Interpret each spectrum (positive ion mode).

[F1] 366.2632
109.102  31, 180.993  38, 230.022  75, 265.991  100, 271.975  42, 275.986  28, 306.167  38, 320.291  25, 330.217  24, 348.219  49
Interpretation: Best ion formula, uncertain: C21H36NO4+. A better scan would help confirm this. RT = 1915 s

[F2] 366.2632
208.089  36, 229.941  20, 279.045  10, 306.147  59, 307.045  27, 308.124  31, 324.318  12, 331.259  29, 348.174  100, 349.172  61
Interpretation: Best ion formula, uncertain: C21H36NO4+. Much of the strong signal is not assigned to this ion. RT = 1916 s

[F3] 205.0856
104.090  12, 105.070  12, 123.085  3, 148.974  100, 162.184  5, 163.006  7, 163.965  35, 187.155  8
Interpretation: Best ion formula, uncertain: C12H13O3+. A better scan would help confirm this. Much of the strong signal is not assigned to this ion. RT = 1919 s

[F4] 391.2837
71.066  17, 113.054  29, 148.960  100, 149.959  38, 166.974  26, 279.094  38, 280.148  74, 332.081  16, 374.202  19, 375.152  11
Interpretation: Best ion formula, uncertain: C24H39O4+. A better scan would help confirm this. Much of the strong signal is not assigned to this ion. RT = 1922 s

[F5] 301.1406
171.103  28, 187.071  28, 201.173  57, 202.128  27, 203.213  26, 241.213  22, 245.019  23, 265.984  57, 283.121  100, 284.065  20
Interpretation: Best ion formula, uncertain: C16H22NaO4+. A better scan would help confirm this. RT = 1923 s

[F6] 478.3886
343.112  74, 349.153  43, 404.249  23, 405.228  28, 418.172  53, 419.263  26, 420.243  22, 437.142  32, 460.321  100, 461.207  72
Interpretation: Best ion formula, uncertain: C29H52NO4+. A better scan would help confirm this. Much of the strong signal is not assigned to this ion. RT = 1928 s

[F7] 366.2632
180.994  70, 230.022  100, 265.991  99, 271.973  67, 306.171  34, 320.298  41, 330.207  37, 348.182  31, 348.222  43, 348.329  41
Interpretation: Best ion formula, uncertain: C21H36NO4+. A better scan would help confirm this. RT = 1929 s

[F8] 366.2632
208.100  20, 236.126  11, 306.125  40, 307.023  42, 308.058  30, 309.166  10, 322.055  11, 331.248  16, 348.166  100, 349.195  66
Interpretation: Best ion formula, uncertain: C21H36NO4+. Much of the strong signal is not assigned to this ion. RT = 1930 s

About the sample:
Organism or sample type: Homo sapiens
Instrument: LTQ Velos ETD
Preparation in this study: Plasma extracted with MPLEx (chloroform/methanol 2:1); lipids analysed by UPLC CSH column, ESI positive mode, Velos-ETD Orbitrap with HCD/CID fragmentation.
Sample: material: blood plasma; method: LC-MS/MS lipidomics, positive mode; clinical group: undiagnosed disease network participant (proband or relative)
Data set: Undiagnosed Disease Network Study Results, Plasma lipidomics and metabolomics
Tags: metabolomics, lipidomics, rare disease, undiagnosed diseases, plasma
